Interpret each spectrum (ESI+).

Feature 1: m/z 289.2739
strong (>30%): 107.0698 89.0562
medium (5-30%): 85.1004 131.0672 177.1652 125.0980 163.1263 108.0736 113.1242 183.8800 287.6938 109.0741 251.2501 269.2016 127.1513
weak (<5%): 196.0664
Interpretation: Likely formula C17H36O3 ([M+H]+, ion C17H37O3+). This scan alone may not settle the call. RT = 6.9 min.
Annotated peaks: m/z 85.1004 C6H13+; m/z 107.0698 C4H11O3+
Structure candidates for C17H36O3 [M+H]+, most likely first: 0.10 2-(2-tridecoxyethoxy)ethanol, CCCCCCCCCCCCCOCCOCCO; 0.90 something else

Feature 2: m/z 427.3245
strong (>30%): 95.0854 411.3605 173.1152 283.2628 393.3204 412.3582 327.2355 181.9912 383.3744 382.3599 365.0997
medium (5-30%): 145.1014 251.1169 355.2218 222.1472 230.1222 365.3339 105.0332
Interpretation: Ion formula probably C28H43O3+. This scan alone may not settle the call. Much of the strong signal is not assigned to this ion. RT = 7.2 min

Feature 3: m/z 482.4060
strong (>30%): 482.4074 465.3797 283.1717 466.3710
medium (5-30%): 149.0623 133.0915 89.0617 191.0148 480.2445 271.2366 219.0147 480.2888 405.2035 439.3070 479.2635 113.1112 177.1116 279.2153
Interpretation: Composition C25H56NO7+; not identified further. This scan alone may not settle the call. RT = 6.9 min

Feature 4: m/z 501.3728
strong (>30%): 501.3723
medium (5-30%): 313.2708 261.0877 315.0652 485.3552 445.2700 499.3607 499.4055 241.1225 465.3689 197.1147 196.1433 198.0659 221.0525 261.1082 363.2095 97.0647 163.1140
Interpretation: Ion formula probably C26H54NaO7+. This ion alone may not settle the call. RT = 7.1 min

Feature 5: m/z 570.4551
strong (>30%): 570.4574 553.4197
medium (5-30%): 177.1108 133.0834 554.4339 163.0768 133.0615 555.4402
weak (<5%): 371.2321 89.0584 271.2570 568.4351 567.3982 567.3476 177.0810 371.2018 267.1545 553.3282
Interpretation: Ion formula probably C29H64NO9+. This ion alone may not settle the call. RT = 6.8 min

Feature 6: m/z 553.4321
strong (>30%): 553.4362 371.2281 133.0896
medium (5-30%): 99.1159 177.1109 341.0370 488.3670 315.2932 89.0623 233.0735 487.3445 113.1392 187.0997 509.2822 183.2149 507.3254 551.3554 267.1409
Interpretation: Ion formula probably C29H61O9+. This scan alone may not settle the call. Much of the strong signal is not assigned to this ion. RT = 6.9 min

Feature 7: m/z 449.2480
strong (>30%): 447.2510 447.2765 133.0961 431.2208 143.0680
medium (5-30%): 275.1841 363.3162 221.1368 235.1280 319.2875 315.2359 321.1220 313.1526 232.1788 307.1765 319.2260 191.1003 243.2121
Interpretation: Small ions: 133.0961 C5H13N2O2+. No confident formula. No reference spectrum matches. RT = 7.1 min

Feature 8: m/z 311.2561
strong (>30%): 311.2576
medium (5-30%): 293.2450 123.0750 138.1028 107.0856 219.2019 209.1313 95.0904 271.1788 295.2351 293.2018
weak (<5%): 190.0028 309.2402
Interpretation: Ion formula probably C19H35O3+. This scan alone may not settle the call. RT = 6.9 min

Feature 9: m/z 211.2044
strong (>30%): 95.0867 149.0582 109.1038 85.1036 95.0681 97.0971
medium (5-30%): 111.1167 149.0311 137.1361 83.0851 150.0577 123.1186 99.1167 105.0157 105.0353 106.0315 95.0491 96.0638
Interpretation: Composition C14H27O+; not identified further. This scan alone may not settle the call. Much of the strong signal is not assigned to this ion. RT = 7.0 min

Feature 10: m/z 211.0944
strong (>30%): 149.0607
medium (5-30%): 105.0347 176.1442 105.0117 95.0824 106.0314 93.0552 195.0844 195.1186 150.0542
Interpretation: Tentatively 2-(2-Hydroxyethoxy)ethyl benzoate, O=C(OCCOCCO)c1ccccc1 (C11H14O4, [M+H]+). RT = 7.1 min.
Annotated peaks: m/z 93.0552 C3H9O3+; m/z 105.0347 C7H5O+; m/z 149.0607 C9H9O2+ (loss of C2H6O2)
Structure candidates for C11H14O4 [M+H]+, most likely first: 0.60 2-(2-Hydroxyethoxy)ethyl benzoate, O=C(OCCOCCO)c1ccccc1; 0.40 something else

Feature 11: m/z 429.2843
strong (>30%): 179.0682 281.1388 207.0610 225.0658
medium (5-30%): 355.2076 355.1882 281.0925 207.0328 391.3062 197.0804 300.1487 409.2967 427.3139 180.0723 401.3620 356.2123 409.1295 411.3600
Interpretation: Ion formula probably C23H41O7+. This scan alone may not settle the call. Much of the strong signal is not assigned to this ion. RT = 6.9 min

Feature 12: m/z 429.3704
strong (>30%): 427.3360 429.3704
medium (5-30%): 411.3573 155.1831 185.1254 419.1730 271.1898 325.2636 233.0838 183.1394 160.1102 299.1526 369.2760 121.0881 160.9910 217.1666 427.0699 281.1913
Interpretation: Ion formula probably C29H49O2+. This scan alone may not settle the call. Much of the strong signal is not assigned to this ion. RT = 7.2 min

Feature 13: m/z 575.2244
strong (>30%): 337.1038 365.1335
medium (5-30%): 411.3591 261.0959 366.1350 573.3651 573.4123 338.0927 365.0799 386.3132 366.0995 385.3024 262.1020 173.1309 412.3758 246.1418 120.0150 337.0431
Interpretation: Likely formula C31H36O9 ([M+Na]+, ion C31H36NaO9+). This scan alone may not settle the call. RT = 7.1 min.
Annotated peaks: m/z 365.1335 C20H22NaO5+

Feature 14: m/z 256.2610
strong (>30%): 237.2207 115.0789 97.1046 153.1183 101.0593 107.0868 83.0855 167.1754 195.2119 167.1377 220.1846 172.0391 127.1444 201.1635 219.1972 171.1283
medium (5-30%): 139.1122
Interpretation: Ion formula probably C16H34NO+. This scan alone may not settle the call. Much of the strong signal is not assigned to this ion. RT = 7.1 min

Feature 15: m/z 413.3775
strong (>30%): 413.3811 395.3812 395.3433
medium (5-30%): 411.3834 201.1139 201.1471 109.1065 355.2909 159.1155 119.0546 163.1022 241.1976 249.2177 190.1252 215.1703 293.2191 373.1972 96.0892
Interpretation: Composition C29H49O+; not identified further. This scan alone may not settle the call. RT = 6.8 min

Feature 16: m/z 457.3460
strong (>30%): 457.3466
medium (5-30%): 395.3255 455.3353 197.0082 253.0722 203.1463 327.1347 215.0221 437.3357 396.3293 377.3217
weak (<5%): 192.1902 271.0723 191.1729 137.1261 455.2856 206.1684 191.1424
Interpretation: No confident formula. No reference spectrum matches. RT = 7.2 min

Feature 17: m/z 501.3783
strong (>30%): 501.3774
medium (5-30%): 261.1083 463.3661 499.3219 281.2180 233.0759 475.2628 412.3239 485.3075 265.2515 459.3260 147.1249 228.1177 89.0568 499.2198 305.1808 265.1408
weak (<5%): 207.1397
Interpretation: Small ions: 147.1249 C5H15N4O+. No confident formula. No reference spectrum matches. RT = 7.2 min

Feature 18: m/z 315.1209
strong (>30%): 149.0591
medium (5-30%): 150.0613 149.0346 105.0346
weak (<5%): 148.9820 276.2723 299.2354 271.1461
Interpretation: Tentatively Diethylene glycol dibenzoate, O=C(OCCOCCOC(=O)c1ccccc1)c1ccccc1 (C18H18O5, [M+H]+). This scan alone may not settle the call. RT = 7.1 min.
Annotated peaks: m/z 105.0346 C7H5O+; m/z 149.0591 C9H9O2+
Structure candidates for C18H18O5 [M+H]+, most likely first: 0.62 Diethylene glycol dibenzoate, O=C(OCCOCCOC(=O)c1ccccc1)c1ccccc1; 0.38 something else

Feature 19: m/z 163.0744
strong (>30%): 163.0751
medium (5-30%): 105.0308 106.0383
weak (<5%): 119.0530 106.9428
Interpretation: Composition C10H11O2+; not identified further. This scan alone may not settle the call. RT = 7.0 min

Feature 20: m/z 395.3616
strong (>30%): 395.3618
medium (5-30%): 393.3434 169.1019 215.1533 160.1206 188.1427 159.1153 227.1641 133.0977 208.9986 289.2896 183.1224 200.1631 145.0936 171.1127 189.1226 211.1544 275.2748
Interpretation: Candidate ion formulas, none certain: C24H47N2O2+ 0.36. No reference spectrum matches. RT = 7.1 min

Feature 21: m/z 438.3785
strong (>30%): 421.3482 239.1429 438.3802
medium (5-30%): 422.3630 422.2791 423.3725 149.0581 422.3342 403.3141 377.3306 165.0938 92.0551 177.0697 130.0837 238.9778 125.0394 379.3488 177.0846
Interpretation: Ion formula probably C23H52NO6+. This scan alone may not settle the call. RT = 6.9 min

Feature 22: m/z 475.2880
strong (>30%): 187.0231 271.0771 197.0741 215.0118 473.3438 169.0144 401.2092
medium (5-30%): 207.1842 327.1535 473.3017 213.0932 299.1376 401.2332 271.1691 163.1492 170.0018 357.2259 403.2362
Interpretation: Composition C24H43O9+; not identified further. This scan alone may not settle the call. Much of the strong signal is not assigned to this ion. RT = 7.0 min

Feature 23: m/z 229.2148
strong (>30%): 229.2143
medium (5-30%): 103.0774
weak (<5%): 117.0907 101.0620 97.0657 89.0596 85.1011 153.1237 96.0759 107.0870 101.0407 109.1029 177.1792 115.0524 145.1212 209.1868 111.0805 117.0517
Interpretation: Likely formula C14H28O2 ([M+H]+, ion C14H29O2+). RT = 7.0 min

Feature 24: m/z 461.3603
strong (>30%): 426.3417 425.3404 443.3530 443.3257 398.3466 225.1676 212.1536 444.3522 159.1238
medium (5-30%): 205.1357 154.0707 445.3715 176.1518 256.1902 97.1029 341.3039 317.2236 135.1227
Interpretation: Ion formula probably C29H49O4+. Much of the strong signal is not assigned to this ion. RT = 7.2 min

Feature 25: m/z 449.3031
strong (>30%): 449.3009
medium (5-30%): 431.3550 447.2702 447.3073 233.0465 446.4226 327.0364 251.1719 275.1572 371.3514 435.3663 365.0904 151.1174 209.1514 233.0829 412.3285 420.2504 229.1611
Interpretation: Ion formula probably C28H42NaO3+. This ion alone may not settle the call. Much of the strong signal is not assigned to this ion. RT = 7.2 min

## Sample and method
Species: Homo sapiens
Acquired on: maXis
Preparation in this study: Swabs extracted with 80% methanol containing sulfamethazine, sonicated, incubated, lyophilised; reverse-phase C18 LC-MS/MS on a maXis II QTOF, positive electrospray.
Material: skin swab
Treatment: decomposition of donor body outdoors
Method: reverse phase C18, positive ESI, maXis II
Clinical group: deceased
Extract: 80% methanol
Project: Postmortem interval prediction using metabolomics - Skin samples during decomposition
